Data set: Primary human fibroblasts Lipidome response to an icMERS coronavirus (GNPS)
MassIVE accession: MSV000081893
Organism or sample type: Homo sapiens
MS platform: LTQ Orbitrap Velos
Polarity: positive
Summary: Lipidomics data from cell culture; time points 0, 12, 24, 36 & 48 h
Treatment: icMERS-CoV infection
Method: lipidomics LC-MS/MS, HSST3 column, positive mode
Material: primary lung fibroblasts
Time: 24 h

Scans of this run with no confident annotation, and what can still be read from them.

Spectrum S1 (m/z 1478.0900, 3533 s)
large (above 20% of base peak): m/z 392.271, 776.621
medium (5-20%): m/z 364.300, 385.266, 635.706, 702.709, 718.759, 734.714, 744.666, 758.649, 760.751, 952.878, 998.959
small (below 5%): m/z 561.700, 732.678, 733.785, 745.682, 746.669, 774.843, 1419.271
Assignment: Tentative composition C82H156N2NaO14P2+. Another ion of the same compound would help confirm this. Much of the strong signal is not assigned to this ion.

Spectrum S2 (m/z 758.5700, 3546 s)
large (above 20% of base peak): m/z 184.073 [C5H15NO4P+], 294.315 [C20H40N+]
medium (5-20%): m/z 617.548 [C40H73O4+]
Assignment: Tentative composition C42H81NO8P+. Likely class: Glycerophospholipids. This scan alone may not settle the call.

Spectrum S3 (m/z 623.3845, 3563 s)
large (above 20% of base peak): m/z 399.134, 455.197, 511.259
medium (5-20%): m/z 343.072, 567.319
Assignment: Candidate ion formulas, none certain: C38H56O5P+ (score 0.13, explains 100%). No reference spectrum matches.

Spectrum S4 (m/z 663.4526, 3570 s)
large (above 20% of base peak): m/z 495.264 [C30H40O4P+], 551.327 [C34H48O4P+], 607.390 [C38H56O4P+]
medium (5-20%): m/z 439.203 [C26H32O4P+]
small (below 5%): m/z 663.448 [C42H64O4P+ (precursor)]
Assignment: Likely Tris(2,4-di-tert-butylphenyl)phosphate, CC(C)(C)c1ccc(OP(=O)(Oc2ccc(C(C)(C)C)cc2C(C)(C)C)Oc2ccc(C(C)(C)C)cc2C(C)(C)C)c(C(C)(C)C)c1 or a close isomer (C42H63O4P, [M+H]+). Likely class: Organic phosphoric acids and derivatives.
Possible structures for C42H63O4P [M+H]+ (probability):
  Tris(2,4-di-tert-butylphenyl)phosphate, CC(C)(C)c1ccc(OP(=O)(Oc2ccc(C(C)(C)C)cc2C(C)(C)C)Oc2ccc(C(C)(C)C)cc2C(C)(C)C)c(C(C)(C)C)c1 0.40
  tris(3,5-ditert-butylphenyl) phosphate, CC(C)(C)c1cc(OP(=O)(Oc2cc(C(C)(C)C)cc(C(C)(C)C)c2)Oc2cc(C(C)(C)C)cc(C(C)(C)C)c2)cc(C(C)(C)C)c1 0.04
  none of these 0.56

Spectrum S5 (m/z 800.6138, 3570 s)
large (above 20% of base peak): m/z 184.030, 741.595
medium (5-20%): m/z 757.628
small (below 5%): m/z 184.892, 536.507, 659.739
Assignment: Tentative composition C45H87NO8P+.

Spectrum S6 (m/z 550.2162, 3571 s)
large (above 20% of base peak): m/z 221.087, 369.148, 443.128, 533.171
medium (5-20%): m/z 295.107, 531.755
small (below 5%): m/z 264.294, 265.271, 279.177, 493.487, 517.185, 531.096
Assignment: Reads as siloxane background ion. This scan alone may not settle the call.

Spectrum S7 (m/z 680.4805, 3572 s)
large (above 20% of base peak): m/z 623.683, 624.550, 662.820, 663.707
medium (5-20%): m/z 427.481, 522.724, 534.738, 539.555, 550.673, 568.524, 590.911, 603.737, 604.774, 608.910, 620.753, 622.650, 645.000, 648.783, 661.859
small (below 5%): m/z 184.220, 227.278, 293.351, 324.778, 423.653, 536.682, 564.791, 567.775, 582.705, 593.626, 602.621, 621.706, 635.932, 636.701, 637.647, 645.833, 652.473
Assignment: Tentative composition C42H67NO4P+. Another ion of the same compound would help confirm this. Much of the strong signal is not assigned to this ion.

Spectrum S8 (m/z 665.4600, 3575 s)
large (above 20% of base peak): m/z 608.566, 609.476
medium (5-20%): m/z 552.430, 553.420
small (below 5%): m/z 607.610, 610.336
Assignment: Tentative composition C42H64O4P+. What was isolated is the M+2 isotope of that ion.

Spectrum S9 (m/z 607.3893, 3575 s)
large (above 20% of base peak): m/z 439.202 [C26H32O4P+], 495.264 [C30H40O4P+], 551.327 [C34H48O4P+]
small (below 5%): m/z 383.140, 607.390 [C38H56O4P+ (precursor)]
Assignment: Likely formula C38H55O4P ([M+H]+, ion C38H56O4P+). Likely class: Organic phosphoric acids and derivatives.
Possible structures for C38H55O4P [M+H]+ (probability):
  CC(C)(C)c1ccc(OP(=O)(Oc2ccc(C(C)(C)C)cc2C(C)(C)C)Oc2ccc(C(C)(C)C)cc2C(C)(C)C)cc1 (in silico) 0.16
  (2-tert-butylphenyl) bis(2,4-ditert-butylphenyl) phosphate, CC(C)(C)c1ccc(OP(=O)(Oc2ccccc2C(C)(C)C)Oc2ccc(C(C)(C)C)cc2C(C)(C)C)c(C(C)(C)C)c1 0.04
  none of these 0.80

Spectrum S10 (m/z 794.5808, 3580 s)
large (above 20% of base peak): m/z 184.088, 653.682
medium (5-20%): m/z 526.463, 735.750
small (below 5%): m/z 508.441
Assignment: Tentative composition C44H86KNO6P+. Another ion of the same compound would help confirm this. Much of the strong signal is not assigned to this ion.

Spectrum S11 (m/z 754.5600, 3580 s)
large (above 20% of base peak): m/z 362.361, 392.368, 393.371 [C26H49O2+], 394.381, 613.650, 736.695
medium (5-20%): m/z 361.348 [C25H45O+], 363.348
Assignment: Tentative composition C39H81NO10P+.

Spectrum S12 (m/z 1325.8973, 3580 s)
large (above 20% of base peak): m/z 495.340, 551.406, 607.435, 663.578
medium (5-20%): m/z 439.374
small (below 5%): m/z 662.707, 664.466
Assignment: Tentative composition C84H127O8P2+. Another ion of the same compound would help confirm this. Much of the strong signal is not assigned to this ion.

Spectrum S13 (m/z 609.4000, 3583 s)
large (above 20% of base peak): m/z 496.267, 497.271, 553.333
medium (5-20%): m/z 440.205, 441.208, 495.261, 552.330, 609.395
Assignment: Candidate ion formulas, none certain: C34H57O9+ (score 0.17, explains 97%). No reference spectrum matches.

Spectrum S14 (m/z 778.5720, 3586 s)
large (above 20% of base peak): m/z 387.363 [C27H47O+], 392.346
medium (5-20%): m/z 637.682, 760.655
small (below 5%): m/z 393.226, 418.424
Assignment: Ion formula C45H81NO7P+; adduct and structure open. Likely class: Glycerophospholipids. This scan alone may not settle the call.

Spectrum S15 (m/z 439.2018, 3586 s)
large (above 20% of base peak): m/z 327.078 [C18H16O4P+], 383.140 [C22H24O4P+]
medium (5-20%): m/z 328.082, 384.144, 439.203 [C26H32O4P+ (precursor)]
Assignment: Likely formula C26H31O4P ([M+H]+, ion C26H32O4P+).
Possible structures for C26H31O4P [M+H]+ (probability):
  bis(4-tert-butylphenyl) phenyl phosphate, CC(C)(C)c1ccc(OP(=O)(Oc2ccccc2)Oc2ccc(C(C)(C)C)cc2)cc1 0.30
  bis(2-tert-butylphenyl) phenyl phosphate, CC(C)(C)c1ccccc1OP(=O)(Oc1ccccc1)Oc1ccccc1C(C)(C)C 0.12
  (2,4-ditert-butylphenyl) diphenyl phosphate, CC(C)(C)c1ccc(OP(=O)(Oc2ccccc2)Oc2ccccc2)c(C(C)(C)C)c1 0.03
  none of these 0.55

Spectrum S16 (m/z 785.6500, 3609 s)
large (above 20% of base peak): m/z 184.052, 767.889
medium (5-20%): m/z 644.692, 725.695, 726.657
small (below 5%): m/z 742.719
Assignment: Likely the lipid SM 40:2;O2 (C45H89N2O6P, [M+H]+).
